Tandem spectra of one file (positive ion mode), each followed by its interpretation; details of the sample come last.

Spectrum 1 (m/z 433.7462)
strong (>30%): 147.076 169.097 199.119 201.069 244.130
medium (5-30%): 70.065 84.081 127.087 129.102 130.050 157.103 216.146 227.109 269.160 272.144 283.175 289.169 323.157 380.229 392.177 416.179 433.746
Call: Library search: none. Formula: undetermined. Low-mass fragments fit 84.081 C5H10N+, 70.065 C4H8N+. Often a marker: 70.065 (proline immonium); isomers are possible. It comes off at 0.8 min.

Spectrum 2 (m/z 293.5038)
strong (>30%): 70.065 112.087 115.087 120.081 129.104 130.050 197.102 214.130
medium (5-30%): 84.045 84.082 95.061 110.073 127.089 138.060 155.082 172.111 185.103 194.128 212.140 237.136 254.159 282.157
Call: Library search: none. Formula: undetermined. Low-mass fragments fit 84.082 C5H10N+, 84.045 C4H6NO+, 70.065 C4H8N+. Often a marker: 84.082 (lysine or pipecolate immonium), 84.045 (glutamate or glutamine fragment), 70.065 (proline immonium); isomers are possible. It comes off at 1.0 min.

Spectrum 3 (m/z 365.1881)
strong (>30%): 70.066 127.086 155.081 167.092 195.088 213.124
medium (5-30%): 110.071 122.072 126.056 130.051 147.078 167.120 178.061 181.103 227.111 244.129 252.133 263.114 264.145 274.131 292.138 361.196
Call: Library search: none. Formula: undetermined. Low-mass fragments fit 70.066 C4H8N+. Often a marker: 70.066 (proline immonium); isomers are possible. It comes off at 1.2 min.

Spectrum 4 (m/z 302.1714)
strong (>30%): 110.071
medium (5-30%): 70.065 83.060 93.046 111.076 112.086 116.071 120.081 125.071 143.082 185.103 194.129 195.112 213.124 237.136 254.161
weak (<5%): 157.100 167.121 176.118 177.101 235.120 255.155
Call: Tentative composition C13H24N3O5+. This ion alone may not settle the call. It comes off at 1.2 min.
Fragment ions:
  m/z 70.065 C4H8N+
  m/z 83.060 C4H7N2+
  m/z 93.046 C5H5N2+
  m/z 110.071 C5H8N3+
  m/z 112.086 C5H10N3+
  m/z 116.071 C5H10NO2+
  m/z 120.081 C8H10N+
  m/z 125.071 C6H9N2O+
  m/z 143.082 C6H11N2O2+
  m/z 176.118 C10H14N3+
  m/z 194.129 C10H16N3O+
  m/z 195.112 C10H15N2O2+
  m/z 213.124 C10H17N2O3+

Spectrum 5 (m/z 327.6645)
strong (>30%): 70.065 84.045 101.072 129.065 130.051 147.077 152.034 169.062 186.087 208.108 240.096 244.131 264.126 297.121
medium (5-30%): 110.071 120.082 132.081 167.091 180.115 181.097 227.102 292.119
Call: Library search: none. Formula: undetermined. Low-mass fragments fit 101.072 C4H9N2O+, 70.065 C4H8N+. Often a marker: 70.065 (proline immonium); isomers are possible. It comes off at 1.0 min.

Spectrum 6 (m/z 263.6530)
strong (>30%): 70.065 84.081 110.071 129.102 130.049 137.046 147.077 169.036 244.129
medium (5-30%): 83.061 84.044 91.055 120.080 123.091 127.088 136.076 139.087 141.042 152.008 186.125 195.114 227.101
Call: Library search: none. Formula: undetermined. It comes off at 0.4 min.

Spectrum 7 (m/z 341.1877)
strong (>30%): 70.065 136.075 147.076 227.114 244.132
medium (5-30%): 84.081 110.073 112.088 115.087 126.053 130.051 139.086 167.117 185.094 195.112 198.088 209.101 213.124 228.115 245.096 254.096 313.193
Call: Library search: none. Formula: undetermined. Low-mass fragments fit 115.087 C5H11N2O+, 84.081 C5H10N+, 70.065 C4H8N+. Often a marker: 70.065 (proline immonium); isomers are possible. It comes off at 0.8 min.

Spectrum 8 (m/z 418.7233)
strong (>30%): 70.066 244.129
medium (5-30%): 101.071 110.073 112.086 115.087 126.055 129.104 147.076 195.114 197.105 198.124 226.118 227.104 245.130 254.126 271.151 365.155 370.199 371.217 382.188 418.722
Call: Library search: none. Formula: undetermined. Low-mass fragments fit 115.087 C5H11N2O+, 101.071 C4H9N2O+, 70.066 C4H8N+. Often a marker: 70.066 (proline immonium); isomers are possible. It comes off at 0.9 min.

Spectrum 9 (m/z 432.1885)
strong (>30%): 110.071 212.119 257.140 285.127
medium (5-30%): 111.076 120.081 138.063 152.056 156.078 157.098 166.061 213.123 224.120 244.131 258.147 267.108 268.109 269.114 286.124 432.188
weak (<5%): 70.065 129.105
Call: [M+H]+ of C20H25N5O6; probably NC(Cc1ccccc1)C(=O)NC(Cc1cnc[nH]1)C(=O)NC(CCC(=O)O)C(=O)O or a near isomer. It comes off at 0.9 min.
Fragment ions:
  m/z 110.071 C5H8N3+
  m/z 120.081 C8H10N+
  m/z 156.078 C6H10N3O2+
  m/z 157.098 C7H13N2O2+
  m/z 166.061 C7H8N3O2+
  m/z 212.119 C13H14N3+
  m/z 224.120 C14H14N3+
  m/z 244.131 C10H18N3O4+
  m/z 258.147 C11H20N3O4+
  m/z 267.108 C11H15N4O4+
  m/z 268.109 C15H14N3O2+
  m/z 432.188 precursor
Ranked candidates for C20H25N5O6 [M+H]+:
  NC(Cc1ccccc1)C(=O)NC(Cc1cnc[nH]1)C(=O)NC(CCC(=O)O)C(=O)O, p=73%
  other, p=27%

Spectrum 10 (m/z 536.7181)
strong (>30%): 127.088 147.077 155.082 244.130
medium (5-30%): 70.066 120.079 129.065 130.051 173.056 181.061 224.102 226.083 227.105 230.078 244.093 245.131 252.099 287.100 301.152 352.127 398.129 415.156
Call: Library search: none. Formula: undetermined. Low-mass fragments fit 70.066 C4H8N+. Often a marker: 70.066 (proline immonium); isomers are possible. It comes off at 0.8 min.

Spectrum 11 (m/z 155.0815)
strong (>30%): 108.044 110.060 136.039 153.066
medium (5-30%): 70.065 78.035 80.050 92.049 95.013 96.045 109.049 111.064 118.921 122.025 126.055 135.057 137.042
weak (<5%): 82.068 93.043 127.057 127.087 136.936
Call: Ion formula C7H11N2O2+; adduct and structure open. May be an in-source fragment. It comes off at 0.6 min.
Fragment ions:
  m/z 70.065 C4H8N+
  m/z 78.035 C5H4N+
  m/z 80.050 C5H6N+
  m/z 92.049 C6H6N+
  m/z 95.013 C5H3O2+
  m/z 96.045 C5H6NO+
  m/z 108.044 C6H6NO+
  m/z 110.060 C6H8NO+
  m/z 126.055 C6H8NO2+

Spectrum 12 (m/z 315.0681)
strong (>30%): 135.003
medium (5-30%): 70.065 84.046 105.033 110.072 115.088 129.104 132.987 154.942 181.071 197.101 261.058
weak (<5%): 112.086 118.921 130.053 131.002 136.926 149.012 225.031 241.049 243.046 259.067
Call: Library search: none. Formula candidates: C12H16ClN4O2S+ 0.15. Losses from the precursor: C6H12O6 to 135.003. Low-mass fragments fit 115.088 C5H11N2O+, 84.046 C4H6NO+, 70.065 C4H8N+. It comes off at 1.5 min.

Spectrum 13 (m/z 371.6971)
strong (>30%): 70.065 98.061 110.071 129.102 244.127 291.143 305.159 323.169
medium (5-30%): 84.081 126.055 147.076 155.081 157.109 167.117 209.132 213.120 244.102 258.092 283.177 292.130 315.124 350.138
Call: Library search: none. Formula: undetermined. Low-mass fragments fit 84.081 C5H10N+, 70.065 C4H8N+. Often a marker: 84.081 (lysine or pipecolate immonium), 70.065 (proline immonium); isomers are possible. It comes off at 1.1 min.

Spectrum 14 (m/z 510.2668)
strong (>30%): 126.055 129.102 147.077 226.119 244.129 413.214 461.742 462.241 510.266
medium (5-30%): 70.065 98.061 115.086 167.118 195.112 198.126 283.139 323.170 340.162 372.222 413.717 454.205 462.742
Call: Tentative composition C22H36N7O7+. It comes off at 1.2 min.
Fragment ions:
  m/z 70.065 C4H8N+
  m/z 98.061 C5H8NO+
  m/z 115.086 C5H11N2O+
  m/z 129.102 C6H13N2O+
  m/z 147.077 C5H11N2O3+
  m/z 167.118 C9H15N2O+
  m/z 226.119 C10H16N3O3+
  m/z 413.214 C17H29N6O6+
  m/z 454.205 C18H28N7O7+
  m/z 510.266 precursor

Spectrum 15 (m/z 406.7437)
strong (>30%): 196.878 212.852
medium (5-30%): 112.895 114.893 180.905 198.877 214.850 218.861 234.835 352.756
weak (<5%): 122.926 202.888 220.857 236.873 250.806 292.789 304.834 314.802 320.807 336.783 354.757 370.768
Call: Reads as inorganic or metal-containing ion. It comes off at 0.2 min.

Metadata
Organism: Homo sapiens
Acquired on: maXis
Preparation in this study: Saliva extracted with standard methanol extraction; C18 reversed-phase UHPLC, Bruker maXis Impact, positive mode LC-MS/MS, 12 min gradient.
Sample: extract: methanol; material: saliva; time: time point 8
Data set: SEED - Saliva Metabolomics
Tags: SEED, Saliva
MassIVE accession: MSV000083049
